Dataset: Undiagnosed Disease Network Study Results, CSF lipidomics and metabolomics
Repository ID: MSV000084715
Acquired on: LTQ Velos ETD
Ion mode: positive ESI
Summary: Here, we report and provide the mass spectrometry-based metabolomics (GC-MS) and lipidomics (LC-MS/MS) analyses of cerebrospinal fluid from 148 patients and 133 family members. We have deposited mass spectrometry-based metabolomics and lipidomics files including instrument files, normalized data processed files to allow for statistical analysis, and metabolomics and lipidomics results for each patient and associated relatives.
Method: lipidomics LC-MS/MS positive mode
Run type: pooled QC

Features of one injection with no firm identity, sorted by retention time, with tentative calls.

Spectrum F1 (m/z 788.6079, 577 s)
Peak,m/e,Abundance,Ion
1,133.086,100,C6H13O3+
2,177.112,34,C8H17O4+
3,117.091,15,C6H13O2+
4,97.101,8,C7H13+
5,221.138,6,C10H21O5+
6,131.070,6,C6H11O3+
7,111.117,6,C8H15+
8,313.310,5,C20H41O2+
Best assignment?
[M+NH4]+ of C40H82O13; a weak lead is CCCCCCCCCCCCCCCCOCCOCCOCCOCCOCCOCCOCCOCCOCCOCCOCCOCCO or something close to it.
Possible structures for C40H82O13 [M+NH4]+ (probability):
- 0.58 CCCCCCCCCCCCCCCCOCCOCCOCCOCCOCCOCCOCCOCCOCCOCCOCCOCCO
- 0.04 CCCCCCCCC(CCCCCC)COCCOCCOCCOCCOCCOCCOCCOCCOCCOCCOCCOCCO
- 0.38 something else

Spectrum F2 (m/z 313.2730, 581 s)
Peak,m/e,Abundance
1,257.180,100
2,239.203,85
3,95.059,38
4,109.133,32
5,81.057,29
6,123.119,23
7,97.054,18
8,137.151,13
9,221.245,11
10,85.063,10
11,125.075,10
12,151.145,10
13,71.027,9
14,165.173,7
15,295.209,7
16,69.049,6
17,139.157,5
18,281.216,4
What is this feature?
Tentative composition C19H37O3+. A better scan would help confirm this. Some main peaks are unassigned, so the spectrum may be mixed.

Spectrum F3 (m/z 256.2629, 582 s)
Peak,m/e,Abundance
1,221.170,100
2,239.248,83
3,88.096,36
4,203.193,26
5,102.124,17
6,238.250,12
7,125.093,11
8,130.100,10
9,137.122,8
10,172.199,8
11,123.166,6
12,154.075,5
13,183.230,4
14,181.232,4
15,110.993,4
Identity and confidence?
Tentative composition C16H34NO+. Some main peaks are unassigned, so the spectrum may be mixed.

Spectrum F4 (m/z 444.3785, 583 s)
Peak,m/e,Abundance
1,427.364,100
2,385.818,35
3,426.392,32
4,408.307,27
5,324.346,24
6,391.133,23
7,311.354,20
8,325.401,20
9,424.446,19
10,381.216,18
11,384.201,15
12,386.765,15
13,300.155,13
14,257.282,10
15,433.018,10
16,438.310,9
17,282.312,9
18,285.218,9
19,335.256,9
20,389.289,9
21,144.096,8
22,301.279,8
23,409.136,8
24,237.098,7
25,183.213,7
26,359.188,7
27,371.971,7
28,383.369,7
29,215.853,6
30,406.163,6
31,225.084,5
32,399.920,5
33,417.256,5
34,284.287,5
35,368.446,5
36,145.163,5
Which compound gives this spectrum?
Tentative composition C24H50N3O4+. A better scan would help confirm this. Some main peaks are unassigned, so the spectrum may be mixed.

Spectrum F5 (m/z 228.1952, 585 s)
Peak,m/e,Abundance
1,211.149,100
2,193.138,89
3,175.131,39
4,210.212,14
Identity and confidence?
The ion is C13H26NO2+. A better scan would help confirm this. Some main peaks are unassigned, so the spectrum may be mixed.

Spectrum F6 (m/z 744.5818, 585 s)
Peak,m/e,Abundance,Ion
1,133.086,100,C6H13O3+
2,177.112,28,C8H17O4+
3,117.091,11,C6H13O2+
4,97.101,9,C7H13+
5,111.117,5,C8H15+
6,131.070,5,C6H11O3+
7,184.073,4,
Identity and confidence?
[M+NH4]+ of C38H78O12; a weak lead is CCCCCCCCCCCCCCCCOCCOCCOCCOCCOCCOCCOCCOCCOCCOCCOCCO or something close to it.
Possible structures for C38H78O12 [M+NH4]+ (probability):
- 0.62 CCCCCCCCCCCCCCCCOCCOCCOCCOCCOCCOCCOCCOCCOCCOCCOCCO
- 0.38 something else

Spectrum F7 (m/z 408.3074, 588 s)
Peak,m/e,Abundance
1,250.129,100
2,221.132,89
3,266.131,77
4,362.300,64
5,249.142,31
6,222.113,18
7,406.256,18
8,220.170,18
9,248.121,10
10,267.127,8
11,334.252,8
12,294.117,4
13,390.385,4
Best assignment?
Tentative composition C22H43NNaO4+. Another ion of the same compound would help confirm this. Some main peaks are unassigned, so the spectrum may be mixed.

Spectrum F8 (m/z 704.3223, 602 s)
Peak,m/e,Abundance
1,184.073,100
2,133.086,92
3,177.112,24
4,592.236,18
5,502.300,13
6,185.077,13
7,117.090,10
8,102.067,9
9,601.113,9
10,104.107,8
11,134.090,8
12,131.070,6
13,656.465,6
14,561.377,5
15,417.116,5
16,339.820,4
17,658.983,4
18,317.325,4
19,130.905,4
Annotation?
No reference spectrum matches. No formula scored well. Low-mass fragments fit 133.086 C6H13O3+, 131.070 C6H11O3+, 117.090 C6H13O2+, 104.107 C5H14NO+.

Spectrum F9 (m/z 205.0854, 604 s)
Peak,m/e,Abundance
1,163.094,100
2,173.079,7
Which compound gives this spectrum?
Tentative composition C12H13O3+. A better scan would help confirm this. Some main peaks are unassigned, so the spectrum may be mixed.

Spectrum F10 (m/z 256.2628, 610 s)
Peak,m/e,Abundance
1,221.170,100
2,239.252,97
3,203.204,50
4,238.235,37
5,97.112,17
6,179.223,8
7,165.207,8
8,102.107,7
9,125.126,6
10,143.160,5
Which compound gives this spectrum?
Tentative composition C16H34NO+. Some main peaks are unassigned, so the spectrum may be mixed.

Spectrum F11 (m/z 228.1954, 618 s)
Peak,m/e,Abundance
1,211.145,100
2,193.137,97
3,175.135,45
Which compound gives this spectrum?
Tentative composition C13H26NO2+. A better scan would help confirm this. Some main peaks are unassigned, so the spectrum may be mixed.

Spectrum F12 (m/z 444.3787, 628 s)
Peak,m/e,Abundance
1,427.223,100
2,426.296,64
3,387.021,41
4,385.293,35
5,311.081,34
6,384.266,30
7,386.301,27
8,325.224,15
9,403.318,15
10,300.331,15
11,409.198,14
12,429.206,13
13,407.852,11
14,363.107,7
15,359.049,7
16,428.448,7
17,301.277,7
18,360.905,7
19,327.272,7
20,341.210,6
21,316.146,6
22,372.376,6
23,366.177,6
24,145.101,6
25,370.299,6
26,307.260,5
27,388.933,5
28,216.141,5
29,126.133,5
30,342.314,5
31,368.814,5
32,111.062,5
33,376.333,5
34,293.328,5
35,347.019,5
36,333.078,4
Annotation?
Reads as siloxane background ion. A better scan would help confirm this.

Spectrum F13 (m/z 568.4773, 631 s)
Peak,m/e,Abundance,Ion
1,133.086,100,
2,177.112,28,
3,327.201,8,C14H31O8+
4,97.101,7,C7H13+
5,117.091,7,C6H13O2+
6,111.117,5,C8H15+
Best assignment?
[M+NH4]+ of C30H62O8; a weak lead is CCCCCCCCCCCCCCCCOCCOCCOCCOCCOCCOCCOCCO or something close to it.
Possible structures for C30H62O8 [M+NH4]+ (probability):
- 0.64 CCCCCCCCCCCCCCCCOCCOCCOCCOCCOCCOCCOCCO
- 0.36 something else

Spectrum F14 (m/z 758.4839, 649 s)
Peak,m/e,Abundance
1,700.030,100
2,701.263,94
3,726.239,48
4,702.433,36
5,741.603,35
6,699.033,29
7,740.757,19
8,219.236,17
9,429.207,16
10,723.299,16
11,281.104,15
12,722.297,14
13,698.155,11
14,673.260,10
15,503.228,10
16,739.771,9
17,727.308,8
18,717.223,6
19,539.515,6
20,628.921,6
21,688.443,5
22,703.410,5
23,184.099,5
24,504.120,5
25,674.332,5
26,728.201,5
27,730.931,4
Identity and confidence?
Tentative composition C44H64N5O6+. Another ion of the same compound would help confirm this.

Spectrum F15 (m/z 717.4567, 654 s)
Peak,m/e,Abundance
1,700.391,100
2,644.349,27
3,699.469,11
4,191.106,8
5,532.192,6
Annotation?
Tentative composition C42H61N4O6+. A better scan would help confirm this. Some main peaks are unassigned, so the spectrum may be mixed.

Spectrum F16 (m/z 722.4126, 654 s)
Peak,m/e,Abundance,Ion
1,722.413,100,C42H57N3NaO6+ precursor
2,532.278,45,C29H39N3NaO5+
3,213.125,17,C13H18NaO+
4,191.143,2,C13H19O+
What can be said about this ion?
Tentatively Antioxidant TH-1790, Cc1cc(C(C)(C)C)c(O)c(C)c1Cn1c(=O)n(Cc2c(C)cc(C(C)(C)C)c(O)c2C)c(=O)n(Cc2c(C)cc(C(C)(C)C)c(O)c2C)c1=O (C42H57N3O6, [M+Na]+).
Possible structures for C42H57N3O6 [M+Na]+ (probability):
- 0.57 Antioxidant TH-1790, Cc1cc(C(C)(C)C)c(O)c(C)c1Cn1c(=O)n(Cc2c(C)cc(C(C)(C)C)c(O)c2C)c(=O)n(Cc2c(C)cc(C(C)(C)C)c(O)c2C)c1=O
- 0.04 CCc1cc(Cn2c(=O)n(Cc3cc(CC)c(O)c(C(C)(C)C)c3)c(=O)n(Cc3cc(CC)c(O)c(C(C)(C)C)c3)c2=O)cc(C(C)(C)C)c1O
- 0.04 CC(C)c1cc(Cn2c(=O)n(Cc3cc(C(C)C)c(O)c(C(C)C)c3)c(=O)n(Cc3cc(C(C)C)c(O)c(C(C)C)c3)c2=O)cc(C(C)C)c1O
- 0.35 something else
